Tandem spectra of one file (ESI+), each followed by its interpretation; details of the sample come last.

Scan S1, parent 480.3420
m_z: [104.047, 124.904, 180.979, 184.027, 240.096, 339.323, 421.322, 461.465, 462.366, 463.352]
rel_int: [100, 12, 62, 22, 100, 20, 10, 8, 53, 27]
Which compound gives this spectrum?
Ion formula C24H51NO6P+; adduct and structure open. This scan alone may not settle the call. RT 1259 s.

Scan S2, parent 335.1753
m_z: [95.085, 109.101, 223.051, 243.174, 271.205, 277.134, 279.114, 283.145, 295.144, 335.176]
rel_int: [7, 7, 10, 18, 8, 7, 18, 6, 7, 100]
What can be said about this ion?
Ion formula probably C20H28ClO2+. Confidence 0.53. RT 1260 s.
Assigned peaks: 335.176 = C20H28ClO2+ (precursor); 295.144 = C17H24ClO2+; 283.145 = C16H24ClO2+; 279.114 = C16H20ClO2+; 277.134 = C17H22ClO+; 271.205 = C19H27O+; 243.174 = C17H23O+; 223.051 = C12H12ClO2+; 109.101 = C8H13+; 95.085 = C7H11+

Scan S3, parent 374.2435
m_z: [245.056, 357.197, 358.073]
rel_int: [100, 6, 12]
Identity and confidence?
Ion formula probably C20H37ClNO3+. This scan alone may not settle the call. Much of the strong signal is not assigned to this ion. RT 1268 s.

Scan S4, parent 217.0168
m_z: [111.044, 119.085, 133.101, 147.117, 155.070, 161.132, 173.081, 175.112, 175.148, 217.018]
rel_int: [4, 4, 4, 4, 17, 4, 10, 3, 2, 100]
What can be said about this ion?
Small ions: 111.044 C6H7O2+. Formula: undetermined. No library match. RT 1270 s.

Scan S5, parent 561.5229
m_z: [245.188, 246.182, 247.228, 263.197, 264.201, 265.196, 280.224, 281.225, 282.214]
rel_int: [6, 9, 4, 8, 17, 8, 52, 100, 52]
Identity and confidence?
Ion formula probably C36H67N2O2+. What was isolated is the M+2 isotope of that ion. RT 1278 s.

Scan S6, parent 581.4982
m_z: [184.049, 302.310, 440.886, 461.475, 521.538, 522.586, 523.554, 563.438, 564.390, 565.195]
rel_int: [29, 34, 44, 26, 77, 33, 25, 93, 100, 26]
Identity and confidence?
Ion formula probably C36H66N2NaO2+. This ion alone may not settle the call. RT 1279 s.

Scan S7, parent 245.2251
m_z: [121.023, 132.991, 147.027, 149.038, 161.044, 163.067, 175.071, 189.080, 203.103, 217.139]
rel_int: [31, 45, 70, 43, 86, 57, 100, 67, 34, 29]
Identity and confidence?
Ion formula probably C18H29+. This ion alone may not settle the call. Much of the strong signal is not assigned to this ion. RT 1284 s.

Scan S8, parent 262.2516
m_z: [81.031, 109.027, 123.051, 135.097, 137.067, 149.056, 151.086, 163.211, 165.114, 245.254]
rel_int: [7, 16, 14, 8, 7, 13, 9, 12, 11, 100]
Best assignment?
Ion formula C18H32N+; adduct and structure open. This scan alone may not settle the call. Much of the strong signal is not assigned to this ion. RT 1285 s.

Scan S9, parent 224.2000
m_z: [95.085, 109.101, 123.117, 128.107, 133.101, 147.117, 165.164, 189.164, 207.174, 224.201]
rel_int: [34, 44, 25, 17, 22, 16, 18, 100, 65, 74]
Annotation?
A weak lead: FA 14:2 amide, C14H25NO, [M+H]+. Confidence 0.75. RT 1286 s.
Assigned peaks: 224.201 = C14H26NO+ (precursor); 207.174 = C14H23O+; 189.164 = C14H21+; 165.164 = C12H21+; 147.117 = C11H15+; 128.107 = C7H14NO+; 123.117 = C9H15+; 109.101 = C8H13+; 95.085 = C7H11+

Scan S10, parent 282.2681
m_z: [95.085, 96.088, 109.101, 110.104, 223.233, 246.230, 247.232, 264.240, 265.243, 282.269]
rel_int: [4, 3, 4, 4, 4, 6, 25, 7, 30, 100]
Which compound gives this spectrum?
Neutral losses: NH3 to 265.243, H2O + NH3 to 247.232. Formula: undetermined. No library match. RT 1290 s.

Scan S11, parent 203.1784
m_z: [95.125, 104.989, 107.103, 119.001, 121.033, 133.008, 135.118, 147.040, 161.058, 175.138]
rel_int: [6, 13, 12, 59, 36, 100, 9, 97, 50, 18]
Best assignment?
Ion formula C15H23+; adduct and structure open. This scan alone may not settle the call. Much of the strong signal is not assigned to this ion. RT 1295 s.

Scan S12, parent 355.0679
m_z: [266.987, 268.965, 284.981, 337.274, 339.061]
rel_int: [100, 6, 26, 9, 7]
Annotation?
Likely siloxane background ion. This scan alone may not settle the call. Confidence 0.93. RT 1312 s.

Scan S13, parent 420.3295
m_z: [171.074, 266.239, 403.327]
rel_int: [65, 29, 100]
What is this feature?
Ion formula probably C22H46NO6+. Confidence 0.51. RT 1314 s.
Possible structures for C22H42O6 [M+NH4]+ (probability): 0.30 Span 40, CCCCCCCCCCCCCCCC(=O)OCC(O)C1OCC(O)C1O; 0.70 something else

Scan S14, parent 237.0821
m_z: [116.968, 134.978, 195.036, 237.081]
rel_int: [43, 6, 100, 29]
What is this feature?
Likely calcium adduct ion: CaC8H21O3S+. Confidence 0.93. RT 1315 s.

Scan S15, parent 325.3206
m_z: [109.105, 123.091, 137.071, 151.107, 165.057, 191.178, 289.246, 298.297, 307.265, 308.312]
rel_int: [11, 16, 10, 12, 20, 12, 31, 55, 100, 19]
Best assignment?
Ion formula probably C20H41N2O+. This scan alone may not settle the call. Much of the strong signal is not assigned to this ion. RT 1320 s.

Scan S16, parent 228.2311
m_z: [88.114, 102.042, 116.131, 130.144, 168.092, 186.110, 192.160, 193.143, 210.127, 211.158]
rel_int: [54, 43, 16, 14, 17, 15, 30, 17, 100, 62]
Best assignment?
Ion formula probably C14H30NO+. This scan alone may not settle the call. Much of the strong signal is not assigned to this ion. RT 1321 s.

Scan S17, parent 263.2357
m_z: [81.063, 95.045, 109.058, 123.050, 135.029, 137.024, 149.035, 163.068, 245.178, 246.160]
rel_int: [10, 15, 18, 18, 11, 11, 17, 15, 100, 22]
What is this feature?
Ion formula probably C18H31O+. This scan alone may not settle the call. Much of the strong signal is not assigned to this ion. RT 1329 s.

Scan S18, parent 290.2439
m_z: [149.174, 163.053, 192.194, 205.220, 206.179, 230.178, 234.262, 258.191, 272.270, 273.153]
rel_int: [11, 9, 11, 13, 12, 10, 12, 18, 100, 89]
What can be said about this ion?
Ion formula C17H33NNaO+; adduct and structure open. This ion alone may not settle the call. Much of the strong signal is not assigned to this ion. RT 1330 s.

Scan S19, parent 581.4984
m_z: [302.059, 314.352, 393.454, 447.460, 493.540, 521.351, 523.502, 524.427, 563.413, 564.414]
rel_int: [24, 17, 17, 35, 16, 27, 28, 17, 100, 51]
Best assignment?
Ion formula probably C36H66N2NaO2+. This ion alone may not settle the call. RT 1343 s.

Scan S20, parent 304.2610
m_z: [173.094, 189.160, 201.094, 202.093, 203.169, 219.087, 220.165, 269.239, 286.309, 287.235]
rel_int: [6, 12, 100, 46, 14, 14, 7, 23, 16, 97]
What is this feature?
Ion formula probably C20H34NO+. This scan alone may not settle the call. RT 1345 s.

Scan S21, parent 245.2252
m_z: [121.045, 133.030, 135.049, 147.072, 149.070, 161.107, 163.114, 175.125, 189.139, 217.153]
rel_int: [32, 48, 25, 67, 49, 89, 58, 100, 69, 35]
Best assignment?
Ion formula C18H29+; adduct and structure open. This scan alone may not settle the call. Much of the strong signal is not assigned to this ion. RT 1351 s.

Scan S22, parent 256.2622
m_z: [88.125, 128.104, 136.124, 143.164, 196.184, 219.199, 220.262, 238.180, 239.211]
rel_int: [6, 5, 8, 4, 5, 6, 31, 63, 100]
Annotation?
Ion formula probably C16H34NO+. Much of the strong signal is not assigned to this ion. RT 1354 s.

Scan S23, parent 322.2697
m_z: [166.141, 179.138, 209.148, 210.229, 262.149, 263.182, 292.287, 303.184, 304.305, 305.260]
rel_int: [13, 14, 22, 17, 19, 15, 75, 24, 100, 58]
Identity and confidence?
Ion formula probably C18H37NNaO2+. This ion alone may not settle the call. RT 1357 s.

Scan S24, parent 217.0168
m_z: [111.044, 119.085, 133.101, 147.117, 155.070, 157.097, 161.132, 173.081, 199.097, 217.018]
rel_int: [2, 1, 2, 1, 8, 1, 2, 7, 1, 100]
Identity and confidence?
Small ions: 111.044 C6H7O2+. Formula: undetermined. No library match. RT 1359 s.

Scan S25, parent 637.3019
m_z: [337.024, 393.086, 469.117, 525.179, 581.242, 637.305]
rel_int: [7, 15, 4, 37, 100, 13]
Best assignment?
Ion formula probably C33H51O8P2+. This ion alone may not settle the call. Confidence 0.70. RT 1365 s.
Assigned peaks: 637.305 = C33H51O8P2+ (precursor); 581.242 = C29H43O8P2+; 525.179 = C25H35O8P2+; 469.117 = C21H27O8P2+; 393.086 = C15H23O8P2+; 337.024 = C11H15O8P2+

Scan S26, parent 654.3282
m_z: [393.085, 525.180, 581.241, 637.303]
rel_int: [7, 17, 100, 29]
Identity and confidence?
Ion formula probably C33H54NO8P2+. Confidence 0.58. RT 1365 s.
Assigned peaks: 637.303 = C33H51O8P2+; 581.241 = C29H43O8P2+; 525.180 = C25H35O8P2+; 393.085 = C15H23O8P2+
Possible structures for C33H50O8P2 [M+NH4]+ (probability): 0.33 CC(C)(C)c1ccc(OP2(=O)OCC3(CO2)COP(=O)(Oc2ccc(C(C)(C)C)cc2C(C)(C)C)OC3)c(C(C)(C)C)c1; 0.67 something else

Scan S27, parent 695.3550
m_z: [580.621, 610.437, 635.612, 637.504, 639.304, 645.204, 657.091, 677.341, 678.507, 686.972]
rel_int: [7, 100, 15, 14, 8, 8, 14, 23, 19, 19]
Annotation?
Ion formula probably C35H57N2O8P2+. This ion alone may not settle the call. Much of the strong signal is not assigned to this ion. RT 1366 s.

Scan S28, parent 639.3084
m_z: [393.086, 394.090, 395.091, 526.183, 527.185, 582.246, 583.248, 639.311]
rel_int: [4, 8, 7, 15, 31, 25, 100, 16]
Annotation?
Neutral losses: C4H8 to 583.248. Candidate ion formulas, none certain: C31H47N2O12+ (67% of fragment height). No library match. RT 1366 s.

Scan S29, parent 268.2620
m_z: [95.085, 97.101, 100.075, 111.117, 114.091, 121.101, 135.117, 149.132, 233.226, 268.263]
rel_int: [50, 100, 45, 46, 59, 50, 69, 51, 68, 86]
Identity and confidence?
Probably FA 17:1 amide, C17H33NO, as [M+H]+. Confidence 0.80. RT 1371 s.
Assigned peaks: 268.263 = C17H34NO+ (precursor); 233.226 = C17H29+; 135.117 = C10H15+; 121.101 = C9H13+; 114.091 = C6H12NO+; 111.117 = C8H15+; 100.075 = C5H10NO+; 97.101 = C7H13+; 95.085 = C7H11+

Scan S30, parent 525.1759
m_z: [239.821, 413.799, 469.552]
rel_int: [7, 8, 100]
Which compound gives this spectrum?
Ion formula probably C25H35O8P2+. This scan alone may not settle the call. Much of the strong signal is not assigned to this ion. RT 1383 s.

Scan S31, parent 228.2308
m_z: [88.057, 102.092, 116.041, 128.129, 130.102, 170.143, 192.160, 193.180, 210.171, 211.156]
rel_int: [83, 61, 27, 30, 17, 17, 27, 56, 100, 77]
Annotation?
Ion formula probably C14H30NO+. This scan alone may not settle the call. Much of the strong signal is not assigned to this ion. RT 1384 s.

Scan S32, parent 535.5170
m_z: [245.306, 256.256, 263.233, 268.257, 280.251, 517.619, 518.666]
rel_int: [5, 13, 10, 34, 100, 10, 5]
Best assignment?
A weak lead: FA 17:1 amide, C17H33NO, [2M+H]+. This ion alone may not settle the call. Confidence 0.52. RT 1400 s.

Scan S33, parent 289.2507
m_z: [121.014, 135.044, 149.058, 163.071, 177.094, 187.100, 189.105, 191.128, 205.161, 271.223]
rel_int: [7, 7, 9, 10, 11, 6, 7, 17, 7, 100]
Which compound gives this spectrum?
Ion formula probably C20H33O+. This scan alone may not settle the call. Much of the strong signal is not assigned to this ion. RT 1403 s.

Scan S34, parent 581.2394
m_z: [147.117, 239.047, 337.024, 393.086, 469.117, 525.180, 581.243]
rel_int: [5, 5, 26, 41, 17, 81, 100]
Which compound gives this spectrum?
Neutral losses: C4H8 to 525.180. Small ions: 147.117 C11H15+. Candidate ion formulas, none certain: C29H43O8P2+ (100% of fragment height). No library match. RT 1403 s.

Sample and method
Source: Homo sapiens
Acquired on: LTQ Orbitrap Velos
Preparation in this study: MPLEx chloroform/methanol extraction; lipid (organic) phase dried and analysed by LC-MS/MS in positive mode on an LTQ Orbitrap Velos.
Material: Calu-3 2B4 cells
Treatment: MERS-CoV delta35 mutant infection
Time: 7 hours
Method: lipidomics, positive mode
Dataset: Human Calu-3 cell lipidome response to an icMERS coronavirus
